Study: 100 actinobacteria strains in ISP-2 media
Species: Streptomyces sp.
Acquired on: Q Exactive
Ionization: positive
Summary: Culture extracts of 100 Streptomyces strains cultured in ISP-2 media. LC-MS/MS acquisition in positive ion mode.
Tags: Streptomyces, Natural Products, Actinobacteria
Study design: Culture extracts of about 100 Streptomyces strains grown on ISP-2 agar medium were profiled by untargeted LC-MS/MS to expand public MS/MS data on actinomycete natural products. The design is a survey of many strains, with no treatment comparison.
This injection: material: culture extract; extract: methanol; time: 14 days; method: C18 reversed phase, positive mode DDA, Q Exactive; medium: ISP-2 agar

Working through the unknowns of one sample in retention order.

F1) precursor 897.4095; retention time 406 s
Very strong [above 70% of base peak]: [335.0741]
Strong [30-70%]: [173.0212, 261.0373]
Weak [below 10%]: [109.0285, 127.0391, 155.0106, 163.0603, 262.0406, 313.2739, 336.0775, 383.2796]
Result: Ion formula probably C37H70O22P+. (p = 0.61).
Peaks:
- 383.2796 = C22H39O5+
- 335.0741 = C9H20O11P+
- 261.0373 = C6H14O9P+
- 173.0212 = C3H10O6P+
- 163.0603 = C6H11O5+
- 109.0285 = C6H5O2+
Ranked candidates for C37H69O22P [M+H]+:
- LPIM2(16:0/0:0), CCCCCCCCCCCCCCCC(=O)OCC(O)COP(=O)(O)OC1C(OC2OC(CO)C(O)C(O)C2O)C(O)C(O)C(O)C1OC1OC(CO)C(O)C(O)C1O: 0.37
- something else: 0.63

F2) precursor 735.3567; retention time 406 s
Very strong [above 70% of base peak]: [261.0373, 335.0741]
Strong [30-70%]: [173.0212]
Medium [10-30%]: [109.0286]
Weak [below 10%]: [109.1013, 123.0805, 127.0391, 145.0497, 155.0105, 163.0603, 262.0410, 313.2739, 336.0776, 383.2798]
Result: [M+H]+ of C31H59O17P; a weak lead is LPIM1(16:0/0:0), CCCCCCCCCCCCCCCC(=O)OCC(O)COP(=O)(O)OC1C(O)C(O)C(O)C(O)C1OC1OC(CO)C(O)C(O)C1O or something close to it. (p = 0.52).
Peaks:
- 383.2798 = C22H39O5+
- 335.0741 = C9H20O11P+
- 261.0373 = C6H14O9P+
- 173.0212 = C3H10O6P+
- 163.0603 = C6H11O5+
- 127.0391 = C6H7O3+
- 109.0286 = C6H5O2+
Ranked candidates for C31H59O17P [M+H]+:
- LPIM1(16:0/0:0), CCCCCCCCCCCCCCCC(=O)OCC(O)COP(=O)(O)OC1C(O)C(O)C(O)C(O)C1OC1OC(CO)C(O)C(O)C1O: 0.52
- something else: 0.48

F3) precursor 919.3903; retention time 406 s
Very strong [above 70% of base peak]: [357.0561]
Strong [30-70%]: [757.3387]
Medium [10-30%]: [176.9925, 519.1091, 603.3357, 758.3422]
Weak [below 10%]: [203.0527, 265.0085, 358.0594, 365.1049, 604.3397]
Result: Ion formula probably C37H69NaO22P+. Likely class: Glycerophospholipids. (p = 0.69).
Peaks:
- 757.3387 = C31H59NaO17P+ (loss of C6H10O5)
- 265.0085 = C6H11NaO8P+
- 203.0527 = C6H12NaO6+
- 176.9925 = C3H7NaO5P+
Ranked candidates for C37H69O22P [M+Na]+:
- LPIM2(16:0/0:0), CCCCCCCCCCCCCCCC(=O)OCC(O)COP(=O)(O)OC1C(OC2OC(CO)C(O)C(O)C2O)C(O)C(O)C(O)C1OC1OC(CO)C(O)C(O)C1O: 0.25
- something else: 0.75

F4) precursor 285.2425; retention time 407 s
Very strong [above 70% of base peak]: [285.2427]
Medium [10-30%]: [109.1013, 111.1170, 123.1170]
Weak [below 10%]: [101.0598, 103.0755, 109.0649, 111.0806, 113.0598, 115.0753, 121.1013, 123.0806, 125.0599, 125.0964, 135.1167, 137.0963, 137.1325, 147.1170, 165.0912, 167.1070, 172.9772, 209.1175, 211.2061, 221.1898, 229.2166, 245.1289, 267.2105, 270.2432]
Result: Ion formula probably C17H33O3+. (p = 0.88).
Peaks:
- 285.2427 = C17H33O3+ (precursor)
- 229.2166 = C14H29O2+ (loss of C3H4O)
- 221.1898 = C15H25O+ (loss of C2H8O2)
- 211.2061 = C14H27O+ (loss of C3H6O2)
- 147.1170 = C11H15+ (loss of C6H18O3)
- 137.1325 = C10H17+ (loss of C7H16O3)
- 137.0963 = C9H13O+ (loss of C8H20O2)
- 135.1167 = C10H15+ (loss of C7H18O3)
- 125.0964 = C8H13O+ (loss of C9H20O2)
- 125.0599 = C7H9O2+ (loss of C10H24O)
- 123.1170 = C9H15+ (loss of C8H18O3)
- 123.0806 = C8H11O+ (loss of C9H22O2)
- 121.1013 = C9H13+ (loss of C8H20O3)
- 115.0753 = C6H11O2+ (loss of C11H22O)
- 113.0598 = C6H9O2+ (loss of C11H24O)
- 111.1170 = C8H15+ (loss of C9H18O3)
- 111.0806 = C7H11O+ (loss of C10H22O2)
- 109.1013 = C8H13+ (loss of C9H20O3)
- 109.0649 = C7H9O+ (loss of C10H24O2)
- 103.0755 = C5H11O2+ (loss of C12H22O)
- 101.0598 = C5H9O2+ (loss of C12H24O)

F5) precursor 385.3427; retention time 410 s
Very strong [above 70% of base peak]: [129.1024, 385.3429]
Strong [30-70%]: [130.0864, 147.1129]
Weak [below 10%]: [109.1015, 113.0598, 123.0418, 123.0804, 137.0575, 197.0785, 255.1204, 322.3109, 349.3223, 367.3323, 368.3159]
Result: Likely Lys-C16:0, CCCCCCCCCCCCCCCC(=O)NC(CCCCN)C(=O)O or a close isomer (C22H44N2O3, [M+H]+). Likely class: Carboxylic acids and derivatives. (p = 0.71).
Peaks:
- 385.3429 = C22H45N2O3+ (precursor)
- 367.3323 = C22H43N2O2+ (loss of H2O)
- 349.3223 = C22H41N2O+ (loss of 2 H2O)
- 322.3109 = C21H40NO+ (loss of CH5NO2)
- 147.1129 = C6H15N2O2+
- 130.0864 = C6H12NO2+
- 129.1024 = C6H13N2O+
Ranked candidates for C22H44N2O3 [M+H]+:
- Lys-C16:0, CCCCCCCCCCCCCCCC(=O)NC(CCCCN)C(=O)O: 0.19
- something else: 0.81

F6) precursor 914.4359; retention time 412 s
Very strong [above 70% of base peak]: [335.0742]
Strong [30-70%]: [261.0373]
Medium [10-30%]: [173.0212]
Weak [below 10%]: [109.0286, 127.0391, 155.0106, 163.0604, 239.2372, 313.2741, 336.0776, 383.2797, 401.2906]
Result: Ion formula probably C37H73NO22P+. (p = 0.58).
Peaks:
- 383.2797 = C22H39O5+
- 335.0742 = C9H20O11P+
- 313.2741 = C19H37O3+
- 261.0373 = C6H14O9P+
- 239.2372 = C16H31O+
- 173.0212 = C3H10O6P+
Ranked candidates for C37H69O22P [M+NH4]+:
- LPIM2(16:0/0:0), CCCCCCCCCCCCCCCC(=O)OCC(O)COP(=O)(O)OC1C(OC2OC(CO)C(O)C(O)C2O)C(O)C(O)C(O)C1OC1OC(CO)C(O)C(O)C1O: 0.19
- something else: 0.81

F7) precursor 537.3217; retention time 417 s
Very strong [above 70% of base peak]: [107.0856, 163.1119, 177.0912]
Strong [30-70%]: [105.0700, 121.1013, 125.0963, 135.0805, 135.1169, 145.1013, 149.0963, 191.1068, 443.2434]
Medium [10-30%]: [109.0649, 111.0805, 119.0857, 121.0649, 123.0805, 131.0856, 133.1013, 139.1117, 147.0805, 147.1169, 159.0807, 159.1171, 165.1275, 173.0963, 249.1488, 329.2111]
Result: Candidate ion formulas, none certain: C33H45O6+ (score 0.71, explains 100%). Under C33H45O6+: fragment formulas: 443.2434 C26H35O6+, 329.2111 C21H29O3+, 249.1488 C15H21O3+, 191.1068 C12H15O2+, 177.0912 C11H13O2+, 173.0963 C12H13O+, 165.1275 C11H17O+, 163.1119 C11H15O+, 159.1171 C12H15+, 159.0807 C11H11O+, 149.0963 C10H13O+, 147.1169 C11H15+, 147.0805 C10H11O+, 145.1013 C11H13+, 139.1117 C9H15O+, 135.1169 C10H15+, 135.0805 C9H11O+, 133.1013 C10H13+, 131.0856 C10H11+, 125.0963 C8H13O+, 123.0805 C8H11O+, 121.1013 C9H13+, 121.0649 C8H9O+, 119.0857 C9H11+, 111.0805 C7H11O+, 109.0649 C7H9O+, 107.0856 C8H11+, 105.0700 C8H9+. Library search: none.

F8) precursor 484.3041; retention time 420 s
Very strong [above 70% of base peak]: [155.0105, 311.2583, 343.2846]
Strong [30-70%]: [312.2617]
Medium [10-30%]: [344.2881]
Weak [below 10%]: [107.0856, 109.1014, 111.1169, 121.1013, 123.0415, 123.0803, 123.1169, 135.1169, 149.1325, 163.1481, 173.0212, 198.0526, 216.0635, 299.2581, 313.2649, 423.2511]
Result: Composition C22H47NO8P+; not identified further. Likely class: Glycerophospholipids. This scan alone may not settle the call. (p = 0.95).
Peaks:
- 423.2511 = C20H40O7P+ (loss of C2H7NO)
- 343.2846 = C20H39O4+ (loss of C2H8NO4P)
- 311.2583 = C19H35O3+ (loss of C3H12NO5P)
- 299.2581 = C18H35O3+ (loss of C4H12NO5P)
- 173.0212 = C3H10O6P+
- 155.0105 = C3H8O5P+
- 121.1013 = C9H13+
- 109.1014 = C8H13+

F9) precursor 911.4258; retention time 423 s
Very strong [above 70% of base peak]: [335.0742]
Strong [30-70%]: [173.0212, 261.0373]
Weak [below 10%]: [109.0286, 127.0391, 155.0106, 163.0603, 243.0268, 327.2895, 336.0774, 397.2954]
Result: Ion formula probably C38H72O22P+. (p = 0.68).
Peaks:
- 397.2954 = C23H41O5+
- 335.0742 = C9H20O11P+
- 261.0373 = C6H14O9P+
- 173.0212 = C3H10O6P+
- 163.0603 = C6H11O5+
- 127.0391 = C6H7O3+
- 109.0286 = C6H5O2+
Ranked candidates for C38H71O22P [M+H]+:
- LPIM2(17:0/0:0), CCCCCCCCCCCCCCCCC(=O)OCC(O)COP(=O)(O)OC1C(OC2OC(CO)C(O)C(O)C2O)C(O)C(O)C(O)C1OC1OC(CO)C(O)C(O)C1O: 0.44
- something else: 0.56

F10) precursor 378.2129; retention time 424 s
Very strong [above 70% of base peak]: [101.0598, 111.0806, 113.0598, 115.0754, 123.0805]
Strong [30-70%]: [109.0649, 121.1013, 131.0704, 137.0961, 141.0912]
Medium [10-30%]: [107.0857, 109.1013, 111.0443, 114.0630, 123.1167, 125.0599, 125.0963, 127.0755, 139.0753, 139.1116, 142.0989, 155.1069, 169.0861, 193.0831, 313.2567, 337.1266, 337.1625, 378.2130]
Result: Ion formula probably C17H32NO8+. (p = 0.58).
Peaks:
- 378.2130 = C17H32NO8+ (precursor)
- 169.0861 = C9H13O3+
- 155.1069 = C9H15O2+
- 141.0912 = C8H13O2+
- 139.1116 = C9H15O+
- 139.0753 = C8H11O2+
- 137.0961 = C9H13O+
- 131.0704 = C6H11O3+
- 127.0755 = C7H11O2+
- 125.0963 = C8H13O+
- 125.0599 = C7H9O2+
- 123.1167 = C9H15+
- 123.0805 = C8H11O+
- 121.1013 = C9H13+
- 115.0754 = C6H11O2+
- 113.0598 = C6H9O2+
- 111.0806 = C7H11O+
- 111.0443 = C6H7O2+
- 109.1013 = C8H13+
- 109.0649 = C7H9O+
- 107.0857 = C8H11+
- 101.0598 = C5H9O2+

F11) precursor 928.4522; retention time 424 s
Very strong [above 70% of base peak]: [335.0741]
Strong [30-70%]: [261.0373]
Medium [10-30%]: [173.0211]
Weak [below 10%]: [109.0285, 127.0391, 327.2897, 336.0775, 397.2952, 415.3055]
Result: Ion formula probably C38H75NO22P+. (p = 0.68).
Peaks:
- 397.2952 = C23H41O5+
- 335.0741 = C9H20O11P+
- 327.2897 = C20H39O3+
- 261.0373 = C6H14O9P+
- 173.0211 = C3H10O6P+
Ranked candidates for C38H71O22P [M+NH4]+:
- LPIM2(17:0/0:0), CCCCCCCCCCCCCCCCC(=O)OCC(O)COP(=O)(O)OC1C(OC2OC(CO)C(O)C(O)C2O)C(O)C(O)C(O)C1OC1OC(CO)C(O)C(O)C1O: 0.48
- something else: 0.52

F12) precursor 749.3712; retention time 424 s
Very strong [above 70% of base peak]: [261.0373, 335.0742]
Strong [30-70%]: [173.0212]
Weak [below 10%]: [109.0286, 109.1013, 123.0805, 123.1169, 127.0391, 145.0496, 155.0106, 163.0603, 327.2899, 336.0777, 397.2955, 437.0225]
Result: Likely LPIM1(17:0/0:0), CCCCCCCCCCCCCCCCC(=O)OCC(O)COP(=O)(O)OC1C(O)C(O)C(O)C(O)C1OC1OC(CO)C(O)C(O)C1O or a close isomer (C32H61O17P, [M+H]+). (p = 0.73).
Peaks:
- 397.2955 = C23H41O5+
- 335.0742 = C9H20O11P+
- 327.2899 = C20H39O3+
- 261.0373 = C6H14O9P+
- 173.0212 = C3H10O6P+
- 163.0603 = C6H11O5+
- 127.0391 = C6H7O3+
- 109.0286 = C6H5O2+
Ranked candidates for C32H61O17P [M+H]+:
- LPIM1(17:0/0:0), CCCCCCCCCCCCCCCCC(=O)OCC(O)COP(=O)(O)OC1C(O)C(O)C(O)C(O)C1OC1OC(CO)C(O)C(O)C1O: 0.73
- something else: 0.27

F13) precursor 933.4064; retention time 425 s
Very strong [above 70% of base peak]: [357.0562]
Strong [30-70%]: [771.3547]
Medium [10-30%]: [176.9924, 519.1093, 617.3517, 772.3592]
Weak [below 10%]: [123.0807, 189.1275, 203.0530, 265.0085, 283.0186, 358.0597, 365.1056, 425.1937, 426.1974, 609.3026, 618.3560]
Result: Ion formula probably C38H71NaO22P+. (p = 0.54).
Peaks:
- 771.3547 = C32H61NaO17P+ (loss of C6H10O5)
- 609.3026 = C26H51NaO12P+
- 265.0085 = C6H11NaO8P+
- 203.0530 = C6H12NaO6+
- 176.9924 = C3H7NaO5P+
Ranked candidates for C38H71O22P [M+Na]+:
- LPIM2(17:0/0:0), CCCCCCCCCCCCCCCCC(=O)OCC(O)COP(=O)(O)OC1C(OC2OC(CO)C(O)C(O)C2O)C(O)C(O)C(O)C1OC1OC(CO)C(O)C(O)C1O: 0.30
- something else: 0.70

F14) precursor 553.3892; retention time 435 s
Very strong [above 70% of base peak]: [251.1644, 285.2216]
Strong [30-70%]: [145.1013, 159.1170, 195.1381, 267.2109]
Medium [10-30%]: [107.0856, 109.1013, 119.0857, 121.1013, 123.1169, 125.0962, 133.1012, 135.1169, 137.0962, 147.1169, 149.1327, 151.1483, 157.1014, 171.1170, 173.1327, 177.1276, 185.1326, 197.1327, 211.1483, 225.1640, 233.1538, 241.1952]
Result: Ion formula probably C35H53O5+. (p = 0.79).
Peaks:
- 285.2216 = C20H29O+
- 267.2109 = C20H27+
- 251.1644 = C15H23O3+
- 241.1952 = C18H25+
- 233.1538 = C15H21O2+
- 225.1640 = C17H21+
- 211.1483 = C16H19+
- 197.1327 = C15H17+
- 195.1381 = C12H19O2+
- 185.1326 = C14H17+
- 177.1276 = C12H17O+
- 173.1327 = C13H17+
- 171.1170 = C13H15+
- 159.1170 = C12H15+
- 157.1014 = C12H13+
- 151.1483 = C11H19+
- 149.1327 = C11H17+
- 147.1169 = C11H15+
- 145.1013 = C11H13+
- 137.0962 = C9H13O+
- 135.1169 = C10H15+
- 133.1012 = C10H13+
- 125.0962 = C8H13O+
- 123.1169 = C9H15+
- 121.1013 = C9H13+
- 119.0857 = C9H11+
- 109.1013 = C8H13+
- 107.0856 = C8H11+

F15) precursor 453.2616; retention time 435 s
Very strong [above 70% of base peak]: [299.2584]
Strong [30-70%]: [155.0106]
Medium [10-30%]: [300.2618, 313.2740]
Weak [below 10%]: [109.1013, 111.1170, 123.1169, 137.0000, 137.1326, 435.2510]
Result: Probably LPG 15:0, C21H43O9P, as [M+H-H2O]+. (p = 0.71).
Peaks:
- 435.2510 = C21H40O7P+ (loss of H2O)
- 313.2740 = C19H37O3+ (loss of C2H5O5P)
- 299.2584 = C18H35O3+ (loss of C3H7O5P)
- 155.0106 = C3H8O5P+
- 109.1013 = C8H13+

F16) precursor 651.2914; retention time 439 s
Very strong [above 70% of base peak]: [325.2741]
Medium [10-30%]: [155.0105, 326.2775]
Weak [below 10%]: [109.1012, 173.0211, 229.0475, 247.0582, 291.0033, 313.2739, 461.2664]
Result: Ion formula probably C26H53O14P2+. (p = 0.62).
Peaks:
- 325.2741 = C20H37O3+
- 313.2739 = C19H37O3+
- 155.0105 = C3H8O5P+
Ranked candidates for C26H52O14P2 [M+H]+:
- CCCCCCCC=CCCCCCCCC(=O)OCC(O)COP(=O)(O)OCC(O)COP(=O)(O)OCC(O)CO (in silico): 0.15
- something else: 0.85

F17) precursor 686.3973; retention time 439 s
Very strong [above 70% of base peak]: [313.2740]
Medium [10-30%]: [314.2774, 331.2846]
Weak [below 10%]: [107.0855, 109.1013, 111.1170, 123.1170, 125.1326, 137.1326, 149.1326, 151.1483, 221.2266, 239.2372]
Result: Ion formula probably C31H60NO15+. (p = 0.73).
Peaks:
- 331.2846 = C19H39O4+
- 313.2740 = C19H37O3+
- 239.2372 = C16H31O+
- 221.2266 = C16H29+
- 109.1013 = C8H13+

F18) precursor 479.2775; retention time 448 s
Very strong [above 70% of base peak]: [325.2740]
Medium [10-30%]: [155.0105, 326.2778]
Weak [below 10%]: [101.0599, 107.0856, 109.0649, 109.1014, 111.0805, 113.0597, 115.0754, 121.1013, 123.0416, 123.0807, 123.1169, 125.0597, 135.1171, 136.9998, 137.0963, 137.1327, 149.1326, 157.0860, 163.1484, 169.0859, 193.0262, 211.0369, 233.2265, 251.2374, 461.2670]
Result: Tentatively the lipid LPG 17:1 (C23H45O9P, [M+H-H2O]+). (p = 0.56).
Peaks:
- 461.2670 = C23H42O7P+ (loss of H2O)
- 325.2740 = C20H37O3+ (loss of C3H7O5P)
- 251.2374 = C17H31O+
- 233.2265 = C17H29+
- 155.0105 = C3H8O5P+
- 135.1171 = C10H15+
- 123.0807 = C8H11O+
- 121.1013 = C9H13+
- 115.0754 = C6H11O2+
- 113.0597 = C6H9O2+
- 111.0805 = C7H11O+
- 109.1014 = C8H13+
- 101.0599 = C5H9O2+

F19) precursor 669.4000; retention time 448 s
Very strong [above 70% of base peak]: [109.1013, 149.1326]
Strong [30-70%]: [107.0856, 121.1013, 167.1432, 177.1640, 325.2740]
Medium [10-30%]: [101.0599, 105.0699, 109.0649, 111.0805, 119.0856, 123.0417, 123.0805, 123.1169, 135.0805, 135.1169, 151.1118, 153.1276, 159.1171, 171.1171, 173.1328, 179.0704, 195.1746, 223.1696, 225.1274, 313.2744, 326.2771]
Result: Ion formula probably C39H57O9+. This scan alone may not settle the call. (p = 0.69).
Peaks:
- 325.2740 = C20H37O3+
- 313.2744 = C19H37O3+
- 225.1274 = C16H17O+
- 223.1696 = C14H23O2+
- 195.1746 = C13H23O+
- 179.0704 = C10H11O3+
- 177.1640 = C13H21+
- 173.1328 = C13H17+
- 171.1171 = C13H15+
- 167.1432 = C11H19O+
- 159.1171 = C12H15+
- 153.1276 = C10H17O+
- 151.1118 = C10H15O+
- 149.1326 = C11H17+
- 135.1169 = C10H15+
- 135.0805 = C9H11O+
- 123.1169 = C9H15+
- 123.0805 = C8H11O+
- 121.1013 = C9H13+
- 119.0856 = C9H11+
- 111.0805 = C7H11O+
- 109.1013 = C8H13+
- 109.0649 = C7H9O+
- 107.0856 = C8H11+
- 105.0699 = C8H9+
- 101.0599 = C5H9O2+
